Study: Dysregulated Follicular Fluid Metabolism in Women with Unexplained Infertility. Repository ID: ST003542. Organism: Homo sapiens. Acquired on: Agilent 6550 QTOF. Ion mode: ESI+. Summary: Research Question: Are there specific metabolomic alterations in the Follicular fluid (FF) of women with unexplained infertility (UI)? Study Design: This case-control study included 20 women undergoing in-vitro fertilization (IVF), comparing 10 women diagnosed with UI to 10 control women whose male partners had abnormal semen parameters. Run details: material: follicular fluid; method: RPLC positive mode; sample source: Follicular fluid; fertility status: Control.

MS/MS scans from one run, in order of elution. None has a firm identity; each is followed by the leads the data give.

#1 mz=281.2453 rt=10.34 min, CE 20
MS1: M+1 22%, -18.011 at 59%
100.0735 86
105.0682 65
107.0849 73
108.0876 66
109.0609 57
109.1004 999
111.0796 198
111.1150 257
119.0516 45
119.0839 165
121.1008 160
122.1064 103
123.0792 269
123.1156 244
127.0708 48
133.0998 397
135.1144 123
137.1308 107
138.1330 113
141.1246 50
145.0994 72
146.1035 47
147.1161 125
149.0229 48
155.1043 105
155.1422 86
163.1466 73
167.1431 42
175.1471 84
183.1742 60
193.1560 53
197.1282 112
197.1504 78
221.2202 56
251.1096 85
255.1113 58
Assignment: Best ion formula, uncertain: C18H33O2+. Confidence 0.83.
Assigned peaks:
105.0682 = C8H9+ loss of C10H24O2
107.0849 = C8H11+ loss of C10H22O2
109.1004 = C8H13+ loss of C10H20O2
111.0796 = C7H11O+ loss of C11H22O
111.1150 = C8H15+ loss of C10H18O2
119.0839 = C9H11+ loss of C9H22O2
121.1008 = C9H13+ loss of C9H20O2
123.0792 = C8H11O+ loss of C10H22O
123.1156 = C9H15+ loss of C9H18O2
133.0998 = C10H13+ loss of C8H20O2
137.1308 = C10H17+ loss of C8H16O2
145.0994 = C11H13+ loss of C7H20O2
147.1161 = C11H15+ loss of C7H18O2
155.1422 = C10H19O+ loss of C8H14O
163.1466 = C12H19+ loss of C6H14O2

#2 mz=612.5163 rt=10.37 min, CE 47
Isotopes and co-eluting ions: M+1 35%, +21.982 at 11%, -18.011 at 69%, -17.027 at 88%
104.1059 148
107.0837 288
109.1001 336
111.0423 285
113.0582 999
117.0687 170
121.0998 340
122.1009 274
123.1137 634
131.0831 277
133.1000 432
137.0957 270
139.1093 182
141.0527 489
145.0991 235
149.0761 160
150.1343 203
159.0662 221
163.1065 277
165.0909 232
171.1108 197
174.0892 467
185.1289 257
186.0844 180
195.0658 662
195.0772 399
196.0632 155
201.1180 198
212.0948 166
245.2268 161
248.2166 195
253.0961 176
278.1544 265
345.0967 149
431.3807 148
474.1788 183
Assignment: By mass alone: 163.1065 C6H15N2O3+, 133.1000 C10H13+, 121.0998 C9H13+, 117.0687 C9H9+, 109.1001 C8H13+, 104.1059 C5H14NO+.

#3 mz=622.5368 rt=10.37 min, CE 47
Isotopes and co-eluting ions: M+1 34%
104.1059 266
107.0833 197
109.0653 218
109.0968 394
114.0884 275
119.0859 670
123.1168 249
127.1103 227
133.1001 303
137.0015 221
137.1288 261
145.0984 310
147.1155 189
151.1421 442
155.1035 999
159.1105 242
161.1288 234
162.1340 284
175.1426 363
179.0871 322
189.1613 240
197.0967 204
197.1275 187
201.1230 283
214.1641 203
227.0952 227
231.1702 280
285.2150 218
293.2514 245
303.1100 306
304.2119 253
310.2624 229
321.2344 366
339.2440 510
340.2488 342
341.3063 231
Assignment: By mass alone: 147.1155 C11H15+, 133.1001 C10H13+, 127.1103 C8H15O+, 104.1059 C5H14NO+. Often a marker: 104.1059 (choline); isomers are possible.

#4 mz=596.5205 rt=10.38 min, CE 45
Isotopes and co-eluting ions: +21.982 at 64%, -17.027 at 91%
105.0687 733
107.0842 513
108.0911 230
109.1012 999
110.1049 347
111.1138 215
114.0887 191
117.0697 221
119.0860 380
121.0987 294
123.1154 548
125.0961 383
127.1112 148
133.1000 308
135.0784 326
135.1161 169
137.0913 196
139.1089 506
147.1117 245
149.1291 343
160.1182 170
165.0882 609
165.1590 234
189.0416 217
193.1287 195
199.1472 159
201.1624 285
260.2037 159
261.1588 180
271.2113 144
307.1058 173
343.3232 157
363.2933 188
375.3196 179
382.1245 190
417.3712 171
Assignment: By mass alone: 147.1117 C6H15N2O2+, 135.1161 C10H15+, 133.1000 C10H13+, 123.1154 C9H15+, 107.0842 C8H11+, 105.0687 C8H9+.

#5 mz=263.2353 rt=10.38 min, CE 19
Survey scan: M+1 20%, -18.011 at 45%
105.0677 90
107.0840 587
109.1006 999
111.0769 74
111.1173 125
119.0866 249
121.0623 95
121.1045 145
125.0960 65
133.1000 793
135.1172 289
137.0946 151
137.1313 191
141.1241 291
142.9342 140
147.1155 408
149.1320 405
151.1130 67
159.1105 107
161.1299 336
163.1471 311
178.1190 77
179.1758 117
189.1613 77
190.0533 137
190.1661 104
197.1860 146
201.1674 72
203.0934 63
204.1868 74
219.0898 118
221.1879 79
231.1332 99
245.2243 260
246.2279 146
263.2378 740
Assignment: Losses from the precursor: H2O to 245.2243. By mass alone: 163.1471 C12H19+, 147.1155 C11H15+, 137.1313 C10H17+, 137.0946 C9H13O+, 133.1000 C10H13+, 109.1006 C8H13+.

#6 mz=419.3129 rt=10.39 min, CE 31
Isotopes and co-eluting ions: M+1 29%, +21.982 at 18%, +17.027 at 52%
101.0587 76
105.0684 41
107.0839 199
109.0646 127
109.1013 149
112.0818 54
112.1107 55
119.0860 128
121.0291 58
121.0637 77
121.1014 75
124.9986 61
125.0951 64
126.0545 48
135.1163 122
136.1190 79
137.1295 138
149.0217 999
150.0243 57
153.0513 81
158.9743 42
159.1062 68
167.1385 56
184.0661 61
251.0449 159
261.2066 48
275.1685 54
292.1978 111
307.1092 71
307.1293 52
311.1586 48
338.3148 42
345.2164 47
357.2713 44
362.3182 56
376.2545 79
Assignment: Best ion formula, uncertain: C26H43O4+. Class: Benzene and substituted derivatives. Confidence 0.83.
Assigned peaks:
101.0587 = C5H9O2+
105.0684 = C8H9+
107.0839 = C8H11+
109.0646 = C7H9O+
121.0637 = C8H9O+
125.0951 = C8H13O+
135.1163 = C10H15+
149.0217 = C8H5O3+

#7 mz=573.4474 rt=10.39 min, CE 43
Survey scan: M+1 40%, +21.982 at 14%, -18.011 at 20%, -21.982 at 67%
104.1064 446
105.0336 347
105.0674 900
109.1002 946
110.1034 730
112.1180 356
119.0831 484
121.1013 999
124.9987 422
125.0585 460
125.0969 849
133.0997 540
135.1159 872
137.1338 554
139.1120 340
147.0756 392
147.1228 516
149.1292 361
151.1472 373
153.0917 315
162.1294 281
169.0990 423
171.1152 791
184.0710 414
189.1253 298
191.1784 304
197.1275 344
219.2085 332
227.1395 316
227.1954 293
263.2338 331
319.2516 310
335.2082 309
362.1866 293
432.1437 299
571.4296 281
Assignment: By mass alone: 171.1152 C13H15+, 151.1472 C11H19+, 147.1228 C5H15N4O+, 147.0756 C5H11N2O3+, 135.1159 C10H15+, 133.0997 C10H13+, 125.0585 C7H9O2+, 109.1002 C8H13+, 104.1064 C5H14NO+. Often a marker: 104.1064 (choline); isomers are possible.

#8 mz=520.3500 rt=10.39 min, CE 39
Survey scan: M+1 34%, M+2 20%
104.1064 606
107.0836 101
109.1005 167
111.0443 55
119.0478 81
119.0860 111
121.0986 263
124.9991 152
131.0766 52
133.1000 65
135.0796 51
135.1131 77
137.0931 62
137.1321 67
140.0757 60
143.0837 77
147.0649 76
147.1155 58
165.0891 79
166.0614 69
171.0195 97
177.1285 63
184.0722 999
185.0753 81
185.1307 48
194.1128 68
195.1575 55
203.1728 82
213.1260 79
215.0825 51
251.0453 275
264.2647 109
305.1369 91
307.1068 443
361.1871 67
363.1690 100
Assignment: By mass alone: 147.1155 C11H15+, 147.0649 C7H7N4+, 135.0796 C9H11O+, 133.1000 C10H13+, 119.0478 C8H7O+, 109.1005 C8H13+, 104.1064 C5H14NO+. Often a marker: 104.1064 (choline); isomers are possible.

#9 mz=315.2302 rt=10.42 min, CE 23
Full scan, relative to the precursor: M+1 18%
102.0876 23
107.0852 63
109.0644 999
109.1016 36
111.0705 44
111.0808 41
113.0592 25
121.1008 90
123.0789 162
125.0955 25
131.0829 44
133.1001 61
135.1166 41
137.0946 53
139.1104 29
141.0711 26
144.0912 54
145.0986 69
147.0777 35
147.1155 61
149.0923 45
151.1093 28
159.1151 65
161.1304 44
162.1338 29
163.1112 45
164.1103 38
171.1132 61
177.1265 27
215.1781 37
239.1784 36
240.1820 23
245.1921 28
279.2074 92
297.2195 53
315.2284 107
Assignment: Tentatively progesterone, CC(=O)C1CCC2C3CCC4=CC(=O)CCC4(C)C3CCC12C (C21H30O2, [M+H]+). Class: Steroids and steroid derivatives. Confidence 0.58.
Candidates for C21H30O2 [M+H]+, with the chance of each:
progesterone, CC(=O)C1CCC2C3CCC4=CC(=O)CCC4(C)C3CCC12C 0.58
C=C1CCC(O)CC1=CC=C1CCCC2(C)C(C(C)=O)CCC12 0.08
CC(=O)C1CCC2C1CCC1(C)C2CCC2=CC(=O)CCC21C 0.07
CC(C)C12CCC3C(CCC4=CC(=O)CCC43C)C1CCC2=O 0.04
none of these 0.23
Assigned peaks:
107.0852 = C8H11+
109.0644 = C7H9O+
121.1008 = C9H13+ loss of C12H18O2
123.0789 = C8H11O+ loss of C13H20O
133.1001 = C10H13+ loss of C11H18O2
135.1166 = C10H15+ loss of C11H16O2
137.0946 = C9H13O+ loss of C12H18O
147.1155 = C11H15+ loss of C10H16O2
159.1151 = C12H15+ loss of C9H16O2
161.1304 = C12H17+ loss of C9H14O2
163.1112 = C11H15O+ loss of C10H16O
297.2195 = C21H29O+ loss of H2O
315.2284 = precursor

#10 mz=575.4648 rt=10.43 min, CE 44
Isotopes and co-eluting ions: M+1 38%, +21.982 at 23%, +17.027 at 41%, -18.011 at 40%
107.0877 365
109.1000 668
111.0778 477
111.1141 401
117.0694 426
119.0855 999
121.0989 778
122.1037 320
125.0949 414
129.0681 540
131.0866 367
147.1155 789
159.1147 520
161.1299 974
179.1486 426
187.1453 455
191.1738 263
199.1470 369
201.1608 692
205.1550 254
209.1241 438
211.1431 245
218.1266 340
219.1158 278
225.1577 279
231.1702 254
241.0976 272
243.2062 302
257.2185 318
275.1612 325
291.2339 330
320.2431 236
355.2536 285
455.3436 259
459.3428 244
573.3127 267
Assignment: By mass alone: 147.1155 C11H15+, 125.0949 C8H13O+, 117.0694 C9H9+, 109.1000 C8H13+.

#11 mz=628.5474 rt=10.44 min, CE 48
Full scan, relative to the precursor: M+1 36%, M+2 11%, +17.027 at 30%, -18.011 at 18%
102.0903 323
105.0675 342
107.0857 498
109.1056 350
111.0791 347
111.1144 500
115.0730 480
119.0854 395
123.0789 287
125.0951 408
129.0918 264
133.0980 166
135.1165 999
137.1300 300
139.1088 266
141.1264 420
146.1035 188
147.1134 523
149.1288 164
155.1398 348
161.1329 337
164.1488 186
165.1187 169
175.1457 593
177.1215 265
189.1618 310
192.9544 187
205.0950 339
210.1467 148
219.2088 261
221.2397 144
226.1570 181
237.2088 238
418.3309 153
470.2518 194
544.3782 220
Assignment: By mass alone: 141.1264 C9H17O+, 125.0951 C8H13O+, 111.0791 C7H11O+, 102.0903 C5H12NO+.

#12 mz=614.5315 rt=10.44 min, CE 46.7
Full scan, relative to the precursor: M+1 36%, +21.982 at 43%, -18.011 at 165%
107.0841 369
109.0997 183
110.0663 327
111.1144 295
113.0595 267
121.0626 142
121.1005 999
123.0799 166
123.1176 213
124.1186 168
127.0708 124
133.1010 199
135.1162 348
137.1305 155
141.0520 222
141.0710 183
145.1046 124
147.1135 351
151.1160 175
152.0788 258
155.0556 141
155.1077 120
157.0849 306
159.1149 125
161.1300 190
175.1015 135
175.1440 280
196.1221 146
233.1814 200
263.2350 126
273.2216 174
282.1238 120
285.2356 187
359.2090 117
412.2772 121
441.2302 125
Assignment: By mass alone: 157.0849 C8H13O3+, 135.1162 C10H15+, 123.0799 C8H11O+, 121.1005 C9H13+.

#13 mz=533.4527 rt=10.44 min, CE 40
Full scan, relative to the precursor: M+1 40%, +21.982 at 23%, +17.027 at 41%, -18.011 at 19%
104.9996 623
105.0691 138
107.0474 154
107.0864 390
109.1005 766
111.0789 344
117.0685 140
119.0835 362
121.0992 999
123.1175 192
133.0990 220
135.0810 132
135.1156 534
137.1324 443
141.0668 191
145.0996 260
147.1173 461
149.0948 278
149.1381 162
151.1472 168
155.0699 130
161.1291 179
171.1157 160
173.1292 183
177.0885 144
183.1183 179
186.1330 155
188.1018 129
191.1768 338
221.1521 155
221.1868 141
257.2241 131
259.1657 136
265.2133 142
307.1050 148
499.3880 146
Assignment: By mass alone: 171.1157 C13H15+, 151.1472 C11H19+, 149.1381 C5H17N4O+, 149.0948 C10H13O+, 145.0996 C11H13+, 135.1156 C10H15+, 117.0685 C9H9+, 109.1005 C8H13+, 105.0691 C8H9+.

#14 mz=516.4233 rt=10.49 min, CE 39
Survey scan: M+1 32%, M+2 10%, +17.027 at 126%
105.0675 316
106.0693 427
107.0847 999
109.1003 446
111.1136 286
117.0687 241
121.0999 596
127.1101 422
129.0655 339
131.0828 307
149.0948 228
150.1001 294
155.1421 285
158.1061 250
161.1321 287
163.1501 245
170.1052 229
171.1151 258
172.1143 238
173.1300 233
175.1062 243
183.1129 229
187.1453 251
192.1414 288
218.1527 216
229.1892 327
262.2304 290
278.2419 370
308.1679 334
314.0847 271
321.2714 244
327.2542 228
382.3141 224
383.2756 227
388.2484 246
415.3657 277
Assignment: Best ion formula, uncertain: C29H58NO6+. A better scan would help confirm this. Much of the strong signal is not assigned to this ion.

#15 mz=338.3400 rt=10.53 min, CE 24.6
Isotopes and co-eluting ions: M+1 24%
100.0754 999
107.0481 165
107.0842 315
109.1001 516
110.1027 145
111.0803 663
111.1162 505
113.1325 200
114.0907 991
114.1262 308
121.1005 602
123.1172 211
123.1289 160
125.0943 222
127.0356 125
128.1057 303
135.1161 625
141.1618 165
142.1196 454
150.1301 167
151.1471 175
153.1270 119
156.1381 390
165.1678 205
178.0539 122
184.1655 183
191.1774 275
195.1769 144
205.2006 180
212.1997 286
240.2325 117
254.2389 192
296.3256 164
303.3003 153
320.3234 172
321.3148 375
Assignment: Ion C22H44NO+, likely [M+H]+ of C22H43NO; structure open. Class: Fatty Acyls. Confidence 0.92.
Assigned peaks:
100.0754 = C5H10NO+
107.0842 = C8H11+
109.1001 = C8H13+
111.0803 = C7H11O+
111.1162 = C8H15+
113.1325 = C8H17+
114.0907 = C6H12NO+
114.1262 = C7H16N+
121.1005 = C9H13+
125.0943 = C8H13O+
128.1057 = C7H14NO+
135.1161 = C10H15+
141.1618 = C10H21+ loss of C12H23NO
151.1471 = C11H19+ loss of C11H25NO
153.1270 = C10H17O+ loss of C12H27N
212.1997 = C13H26NO+ loss of C9H18
